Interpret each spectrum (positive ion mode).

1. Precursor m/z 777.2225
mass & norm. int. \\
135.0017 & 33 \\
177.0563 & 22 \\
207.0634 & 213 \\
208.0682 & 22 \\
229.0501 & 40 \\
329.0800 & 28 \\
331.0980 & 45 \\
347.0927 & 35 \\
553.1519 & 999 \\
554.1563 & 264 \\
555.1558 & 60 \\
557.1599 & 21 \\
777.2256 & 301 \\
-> [M+Na]+ of C34H42O19; a weak lead is COc1cc(C=CC(=O)OC2OC(COC3OC(CO)C(O)C(O)C3O)C(OC(=O)C=Cc3cc(OC)c(O)c(OC)c3)C(O)C2O)cc(OC)c1O or something close to it. (p = 0.52). Retention time: 271 s.
Fragment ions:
  777.2256 C34H42NaO19+ precursor
  229.0501 C13H9O4+
Structure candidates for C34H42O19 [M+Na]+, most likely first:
  0.21 1,2-Disinapoylgentiobiose, COc1cc(C=CC(=O)OC2OC(COC3OC(CO)C(O)C(O)C3O)C(O)C(O)C2OC(=O)C=Cc2cc(OC)c(O)c(OC)c2)cc(OC)c1O
  0.07 Sibiricose A4, COc1cc(C=CC(=O)OC2C(CO)OC(OC3(CO)OC(CO)C(O)C3OC(=O)C=Cc3cc(OC)c(O)c(OC)c3)C(O)C2O)cc(OC)c1O
  0.06 COc1cc(C=CC(=O)OCC2OC(OCC3OC(OC(=O)C=Cc4cc(OC)c(O)c(OC)c4)C(O)C(O)C3O)C(O)C(O)C2O)cc(OC)c1O
  0.04 COc1cc(C=CC(=O)OC2OC(COC3OC(CO)C(O)C(O)C3O)C(OC(=O)C=Cc3cc(OC)c(O)c(OC)c3)C(O)C2O)cc(OC)c1O
  0.04 3',6-Disinapoylsucrose, COc1cc(C=CC(=O)OCC2OC(OC3(CO)OC(CO)C(O)C3OC(=O)C=Cc3cc(OC)c(O)c(OC)c3)C(O)C(O)C2O)cc(OC)c1O
  0.58 something else

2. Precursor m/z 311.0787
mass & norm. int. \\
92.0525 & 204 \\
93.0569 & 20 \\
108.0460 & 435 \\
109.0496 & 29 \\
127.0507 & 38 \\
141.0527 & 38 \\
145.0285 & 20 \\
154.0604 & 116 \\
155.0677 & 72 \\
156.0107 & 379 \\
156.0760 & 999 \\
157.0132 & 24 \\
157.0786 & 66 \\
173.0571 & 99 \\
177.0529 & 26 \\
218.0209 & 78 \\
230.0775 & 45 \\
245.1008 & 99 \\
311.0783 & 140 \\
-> [M+H]+ of C12H14N4O4S, probably Sulfadimethoxine, COc1cc(NS(=O)(=O)c2ccc(N)cc2)nc(OC)n1. Likely class: Benzene and substituted derivatives. (p = 0.79). Retention time: 276 s.
Fragment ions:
  311.0783 C12H15N4O4S+ precursor
  245.1008 C12H13N4O2+ (loss of H2O2S)
  173.0571 C6H9N2O4+
  156.0760 C6H10N3O2+ from *Nc1cc(OC)nc(OC)n1
  156.0107 C6H6NO2S+ from *S(=O)(=O)c1ccc(N)cc1
  154.0604 C6H8N3O2+ from *Nc1cc(OC)nc(OC)n1
  92.0525 C3H10NS+
Structure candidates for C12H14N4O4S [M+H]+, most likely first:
  0.79 Sulfadimethoxine, COc1cc(NS(=O)(=O)c2ccc(N)cc2)nc(OC)n1
  0.09 sulphamoprine, COc1cc(OC)nc(NS(=O)(=O)c2ccc(N)cc2)n1
  0.05 Sulfadoxine, COc1ncnc(NS(=O)(=O)c2ccc(N)cc2)c1OC
  0.07 something else

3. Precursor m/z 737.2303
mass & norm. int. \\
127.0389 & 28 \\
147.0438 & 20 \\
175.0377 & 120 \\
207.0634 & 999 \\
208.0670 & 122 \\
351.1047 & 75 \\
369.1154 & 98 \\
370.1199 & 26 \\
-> Likely formula C34H42O19 ([M+H-H2O]+, ion C34H41O18+). (p = 0.95). Retention time: 276 s.
Fragment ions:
  207.0634 C11H11O4+
  175.0377 C10H7O3+
Structure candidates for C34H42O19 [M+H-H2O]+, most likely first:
  0.06 1,2-Disinapoylgentiobiose, COc1cc(C=CC(=O)OC2OC(COC3OC(CO)C(O)C(O)C3O)C(O)C(O)C2OC(=O)C=Cc2cc(OC)c(O)c(OC)c2)cc(OC)c1O
  0.06 3',6-Disinapoylsucrose, COc1cc(C=CC(=O)OCC2OC(OC3(CO)OC(CO)C(O)C3OC(=O)C=Cc3cc(OC)c(O)c(OC)c3)C(O)C(O)C2O)cc(OC)c1O
  0.03 COc1cc(C=CC(=O)OCC2OC(CO)(OC3OC(CO)C(O)C(OC(=O)C=Cc4cc(OC)c(O)c(OC)c4)C3O)C(O)C2O)cc(OC)c1O
  0.85 something else

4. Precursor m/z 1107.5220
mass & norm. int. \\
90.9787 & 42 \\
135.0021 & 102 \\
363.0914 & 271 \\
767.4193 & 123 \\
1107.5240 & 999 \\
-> [M+Na]+ of C50H84O25; a weak lead is Capsianoside ii, C=CC(C)(CCC=C(C)CCC=C(C)CCC=C(C)COC1OC(C)C(O)C(OC2OC(COC3OC(C)C(O)C(O)C3O)C(O)C(O)C2O)C1O)OC1OC(CO)C(O)C(O)C1OC1OC(CO)C(O)C(O)C1O or something close to it. A better scan would help confirm this. (p = 0.50). Retention time: 306 s.
Fragment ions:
  1107.5240 C50H84NaO25+ precursor
  90.9787 C3NaO2+
Structure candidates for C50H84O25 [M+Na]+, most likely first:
  0.50 Capsianoside ii, C=CC(C)(CCC=C(C)CCC=C(C)CCC=C(C)COC1OC(C)C(O)C(OC2OC(COC3OC(C)C(O)C(O)C3O)C(O)C(O)C2O)C1O)OC1OC(CO)C(O)C(O)C1OC1OC(CO)C(O)C(O)C1O
  0.07 C=CC(C)(CCC=C(C)CCC=C(C)CCC=C(C)COC1OC(COC2OC(C)C(O)C(O)C2O)C(OC2OC(C)C(O)C(O)C2O)C(O)C1O)OC1OC(CO)C(O)C(O)C1OC1OC(CO)C(O)C(O)C1O
  0.04 C=CC(C)(CCC=C(C)CCC=C(C)CCC=C(C)COC1OC(COC2OC(C)C(O)C(O)C2O)C(OC2OC(C)C(O)C(O)C2O)C(O)C1O)OC1OC(CO)C(OC2OC(CO)C(O)C(O)C2O)C(O)C1O
  0.03 C=CC(C)(CCC=C(CC)CCC=C(C)CCC=C(C)OC1OC(COC2OC(C)C(O)C(O)C2O)C(OC2OC(C)C(O)C(O)C2O)C(O)C1O)OC1OC(CO)C(OC2OC(CO)C(O)C(O)C2O)C(O)C1O
  0.36 something else

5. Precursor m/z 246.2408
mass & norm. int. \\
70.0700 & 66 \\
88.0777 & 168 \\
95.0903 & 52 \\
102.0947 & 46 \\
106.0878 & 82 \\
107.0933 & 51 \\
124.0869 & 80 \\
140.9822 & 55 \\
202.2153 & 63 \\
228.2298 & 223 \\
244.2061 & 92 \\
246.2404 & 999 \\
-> The ion is C14H32NO2+. A better scan would help confirm this. Retention time: 313 s.

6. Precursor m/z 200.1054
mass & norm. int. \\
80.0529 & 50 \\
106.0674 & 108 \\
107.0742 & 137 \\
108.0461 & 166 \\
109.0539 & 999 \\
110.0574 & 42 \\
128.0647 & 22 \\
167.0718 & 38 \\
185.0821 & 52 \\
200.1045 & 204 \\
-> [M+H]+ of C13H13NO; a weak lead is 3-(4-methylanilino)phenol, Cc1ccc(Nc2cccc(O)c2)cc1 or something close to it. (p = 0.51). Retention time: 348 s.

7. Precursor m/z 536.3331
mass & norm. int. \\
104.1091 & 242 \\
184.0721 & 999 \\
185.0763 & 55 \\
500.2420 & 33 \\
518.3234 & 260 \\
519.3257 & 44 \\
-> Tentatively the lipid LPC 18:2;O (C26H50NO8P, [M+H]+). (p = 0.92). Retention time: 353 s.
Fragment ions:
  518.3234 C26H49NO7P+ (loss of H2O)
  184.0721 C5H15NO4P+

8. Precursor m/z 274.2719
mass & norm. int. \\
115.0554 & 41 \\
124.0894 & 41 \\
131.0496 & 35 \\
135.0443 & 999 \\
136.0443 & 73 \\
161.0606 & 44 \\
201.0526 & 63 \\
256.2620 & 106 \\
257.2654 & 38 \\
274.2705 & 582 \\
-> The ion is C16H36NO2+. Retention time: 359 s.

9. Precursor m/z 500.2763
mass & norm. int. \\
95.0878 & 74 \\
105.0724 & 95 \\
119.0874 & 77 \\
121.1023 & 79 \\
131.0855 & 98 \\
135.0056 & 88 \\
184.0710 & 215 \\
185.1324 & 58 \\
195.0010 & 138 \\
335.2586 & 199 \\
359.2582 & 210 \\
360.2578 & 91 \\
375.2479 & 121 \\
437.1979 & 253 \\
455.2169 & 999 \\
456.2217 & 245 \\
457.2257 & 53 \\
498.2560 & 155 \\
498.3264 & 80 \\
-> The ion is C28H34N7O2+. Retention time: 394 s.

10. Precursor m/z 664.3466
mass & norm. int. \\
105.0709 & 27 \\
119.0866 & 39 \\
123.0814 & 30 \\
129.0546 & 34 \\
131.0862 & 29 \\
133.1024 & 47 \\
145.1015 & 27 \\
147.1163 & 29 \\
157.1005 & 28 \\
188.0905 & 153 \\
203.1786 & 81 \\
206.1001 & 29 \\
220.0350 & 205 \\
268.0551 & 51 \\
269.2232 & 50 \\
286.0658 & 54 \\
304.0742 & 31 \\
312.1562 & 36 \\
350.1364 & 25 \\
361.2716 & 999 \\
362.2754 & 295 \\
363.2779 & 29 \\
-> Likely formula C31H54NO12P ([M+H]+, ion C31H55NO12P+). (p = 0.86). Retention time: 400 s.
Fragment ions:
  361.2716 C23H37O3+
  269.2232 C20H29+
  268.0551 C8H15NO7P+
  220.0350 C7H11NO5P+
  203.1786 C15H23+
  188.0905 C8H14NO4+
  133.1024 C10H13+
Structure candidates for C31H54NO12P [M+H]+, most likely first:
  0.15 CCCCCC=CCC=CCC=CCC=CCCCC(=O)OC(CO)COP(=O)(O)OCCNCC1(O)OCC(O)C(O)C1O (in silico)
  0.06 CCCCCC=CCC=CCC=CCC=CCCCC(=O)OCC(O)COP(=O)(O)OCCNCC1(O)OCC(O)C(O)C1O (in silico)
  0.79 something else

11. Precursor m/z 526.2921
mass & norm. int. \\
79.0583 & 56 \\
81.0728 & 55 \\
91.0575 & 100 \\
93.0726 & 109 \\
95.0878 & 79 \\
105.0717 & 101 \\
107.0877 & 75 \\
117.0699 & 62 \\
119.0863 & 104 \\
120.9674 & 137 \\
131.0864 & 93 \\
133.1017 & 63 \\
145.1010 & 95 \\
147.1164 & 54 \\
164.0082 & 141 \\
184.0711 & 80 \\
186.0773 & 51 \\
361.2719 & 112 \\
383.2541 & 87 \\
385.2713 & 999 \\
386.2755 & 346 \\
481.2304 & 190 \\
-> The ion is C27H45NO7P+. Retention time: 410 s.

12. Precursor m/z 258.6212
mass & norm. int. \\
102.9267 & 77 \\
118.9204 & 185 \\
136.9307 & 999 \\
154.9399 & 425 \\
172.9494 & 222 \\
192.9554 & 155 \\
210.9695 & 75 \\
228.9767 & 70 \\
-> Likely inorganic or metal-containing ion. (p = 0.80). Retention time: 413 s.

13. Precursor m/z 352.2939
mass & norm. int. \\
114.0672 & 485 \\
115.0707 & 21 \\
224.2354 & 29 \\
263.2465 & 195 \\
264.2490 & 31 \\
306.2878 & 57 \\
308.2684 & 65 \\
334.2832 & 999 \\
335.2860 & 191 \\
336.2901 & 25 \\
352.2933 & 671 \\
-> Likely formula C20H37N3O2 ([M+H]+, ion C20H38N3O2+). (p = 0.82). Retention time: 420 s.
Fragment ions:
  352.2933 C20H38N3O2+ precursor
  334.2832 C20H36N3O+ (loss of H2O)
  308.2684 C18H34N3O+ (loss of C2H4O)
  306.2878 C19H36N3+ (loss of CH2O2)
  263.2465 C17H31N2+ (loss of C3H7NO2)

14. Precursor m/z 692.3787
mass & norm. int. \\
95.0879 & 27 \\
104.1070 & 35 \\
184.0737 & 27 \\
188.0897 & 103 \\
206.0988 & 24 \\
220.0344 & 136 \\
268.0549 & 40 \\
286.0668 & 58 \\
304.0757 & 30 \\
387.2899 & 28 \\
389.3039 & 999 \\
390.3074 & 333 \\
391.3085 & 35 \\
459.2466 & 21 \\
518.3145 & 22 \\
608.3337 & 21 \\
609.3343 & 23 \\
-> Likely formula C33H58NO12P ([M+H]+, ion C33H59NO12P+). (p = 0.77). Retention time: 426 s.
Fragment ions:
  389.3039 C25H41O3+
  188.0897 C8H14NO4+
Structure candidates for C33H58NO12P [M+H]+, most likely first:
  0.11 CCCCCC=CCC=CCC=CCC=CCCCCCC(=O)OC(CO)COP(=O)(O)OCCNCC1(O)OCC(O)C(O)C1O (in silico)
  0.03 CCCCCC=CCC=CCC=CCC=CCCCCCC(=O)OCC(O)COP(=O)(O)OCCNCC1(O)OCC(O)C(O)C1O (in silico)
  0.86 something else

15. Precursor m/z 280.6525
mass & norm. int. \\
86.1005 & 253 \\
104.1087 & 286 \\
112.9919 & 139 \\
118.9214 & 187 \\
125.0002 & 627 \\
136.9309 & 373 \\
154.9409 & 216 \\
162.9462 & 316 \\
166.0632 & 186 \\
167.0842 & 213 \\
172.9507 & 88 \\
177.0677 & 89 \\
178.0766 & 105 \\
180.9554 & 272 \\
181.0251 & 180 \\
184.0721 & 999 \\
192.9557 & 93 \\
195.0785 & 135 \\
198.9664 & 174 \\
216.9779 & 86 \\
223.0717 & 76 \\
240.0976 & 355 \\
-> Likely inorganic or metal-containing ion. A better scan would help confirm this. (p = 0.70). Retention time: 430 s.

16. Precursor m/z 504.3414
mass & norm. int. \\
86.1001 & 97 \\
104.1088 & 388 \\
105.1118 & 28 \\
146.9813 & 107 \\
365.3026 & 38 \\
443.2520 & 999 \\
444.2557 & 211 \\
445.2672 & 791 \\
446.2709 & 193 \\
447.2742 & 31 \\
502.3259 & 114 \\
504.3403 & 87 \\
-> The ion is C24H52NNaO6P+. Much of the strong signal is not assigned to this ion. Retention time: 437 s.

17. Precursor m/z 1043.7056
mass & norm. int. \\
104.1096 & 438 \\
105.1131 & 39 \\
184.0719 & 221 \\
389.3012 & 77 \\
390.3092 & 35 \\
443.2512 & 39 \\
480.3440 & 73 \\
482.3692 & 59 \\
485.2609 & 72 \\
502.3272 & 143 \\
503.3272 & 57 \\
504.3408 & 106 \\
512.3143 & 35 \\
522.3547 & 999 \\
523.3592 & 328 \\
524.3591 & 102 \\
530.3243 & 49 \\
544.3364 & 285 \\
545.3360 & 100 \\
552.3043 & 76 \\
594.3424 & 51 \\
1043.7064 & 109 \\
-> The ion is C52H105N2O14P2+. Much of the strong signal is not assigned to this ion. Retention time: 438 s.

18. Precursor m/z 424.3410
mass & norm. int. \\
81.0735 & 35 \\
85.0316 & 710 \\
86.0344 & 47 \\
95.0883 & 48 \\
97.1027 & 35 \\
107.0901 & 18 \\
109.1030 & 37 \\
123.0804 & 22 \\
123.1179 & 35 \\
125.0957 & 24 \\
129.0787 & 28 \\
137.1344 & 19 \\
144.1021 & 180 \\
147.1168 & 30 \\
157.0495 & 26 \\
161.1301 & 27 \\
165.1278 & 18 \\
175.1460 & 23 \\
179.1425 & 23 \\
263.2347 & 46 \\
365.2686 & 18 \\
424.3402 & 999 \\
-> The ion is C25H46NO4+. Retention time: 439 s.

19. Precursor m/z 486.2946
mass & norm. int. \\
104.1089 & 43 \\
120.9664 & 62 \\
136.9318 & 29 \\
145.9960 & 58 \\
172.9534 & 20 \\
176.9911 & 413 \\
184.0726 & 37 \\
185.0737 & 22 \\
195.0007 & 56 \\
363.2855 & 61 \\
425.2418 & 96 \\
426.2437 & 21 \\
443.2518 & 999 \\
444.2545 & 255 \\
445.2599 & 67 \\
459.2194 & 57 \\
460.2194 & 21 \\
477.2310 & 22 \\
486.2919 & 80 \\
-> Likely the lipid LPE O-18:2 (C23H46NO6P, [M+Na]+). (p = 0.88). Retention time: 444 s.
Fragment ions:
  486.2919 C23H46NNaO6P+ precursor
  443.2518 C21H41NaO6P+ (loss of C2H5N)
  425.2418 C21H39NaO5P+ (loss of C2H7NO)
  363.2855 C21H40NaO3+
  176.9911 C3H7NaO5P+
  145.9960 C2H6NNaO3P+
  120.9664 C2H2O4P+

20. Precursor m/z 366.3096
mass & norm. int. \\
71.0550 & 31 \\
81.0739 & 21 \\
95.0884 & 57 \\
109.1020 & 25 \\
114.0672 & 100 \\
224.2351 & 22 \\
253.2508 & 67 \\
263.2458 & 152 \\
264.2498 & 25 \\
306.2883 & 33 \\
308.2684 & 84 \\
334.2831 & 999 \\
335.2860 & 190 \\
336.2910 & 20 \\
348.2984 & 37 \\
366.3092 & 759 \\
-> Ion formula probably C21H40N3O2+. (p = 0.77). Retention time: 446 s.
Fragment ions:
  366.3092 C21H40N3O2+ precursor
  334.2831 C20H36N3O+ (loss of CH4O)
  308.2684 C18H34N3O+ (loss of C3H6O)
  263.2458 C17H31N2+
  253.2508 C17H33O+

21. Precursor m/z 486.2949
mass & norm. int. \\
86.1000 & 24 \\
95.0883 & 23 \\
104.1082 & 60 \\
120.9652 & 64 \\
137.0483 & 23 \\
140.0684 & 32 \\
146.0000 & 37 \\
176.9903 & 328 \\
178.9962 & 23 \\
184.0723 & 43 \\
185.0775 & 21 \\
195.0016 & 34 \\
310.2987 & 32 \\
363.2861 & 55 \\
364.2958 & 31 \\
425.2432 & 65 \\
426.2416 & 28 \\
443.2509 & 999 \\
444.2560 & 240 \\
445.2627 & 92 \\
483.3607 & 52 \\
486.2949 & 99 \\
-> Likely the lipid LPE O-18:2 (C23H46NO6P, [M+Na]+). (p = 0.88). Retention time: 447 s.
Fragment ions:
  486.2949 C23H46NNaO6P+ precursor
  445.2627 C21H43NaO6P+ (loss of C2H3N)
  443.2509 C21H41NaO6P+ (loss of C2H5N)
  425.2432 C21H39NaO5P+ (loss of C2H7NO)
  363.2861 C21H40NaO3+
  104.1082 C5H14NO+

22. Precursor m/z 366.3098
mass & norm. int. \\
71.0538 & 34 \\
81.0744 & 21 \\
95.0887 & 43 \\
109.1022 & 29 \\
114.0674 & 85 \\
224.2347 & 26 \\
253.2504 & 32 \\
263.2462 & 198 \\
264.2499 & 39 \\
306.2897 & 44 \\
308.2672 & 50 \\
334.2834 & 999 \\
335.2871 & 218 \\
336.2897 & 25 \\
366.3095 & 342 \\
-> Likely formula C21H39N3O2 ([M+H]+, ion C21H40N3O2+). (p = 0.70). Retention time: 447 s.
Fragment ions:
  366.3095 C21H40N3O2+ precursor
  334.2834 C20H36N3O+ (loss of CH4O)
  308.2672 C18H34N3O+ (loss of C3H6O)
  306.2897 C19H36N3+ (loss of C2H4O2)
  263.2462 C17H31N2+

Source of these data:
Source given for the study: food metagenome
MS platform: maXis
Study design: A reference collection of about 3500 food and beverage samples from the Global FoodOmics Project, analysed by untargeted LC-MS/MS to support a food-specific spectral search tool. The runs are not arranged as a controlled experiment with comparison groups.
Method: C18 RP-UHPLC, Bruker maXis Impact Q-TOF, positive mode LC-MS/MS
Extract: ethanol
Material: food and beverage
Project: Global Foodomics dataset 3500
Repository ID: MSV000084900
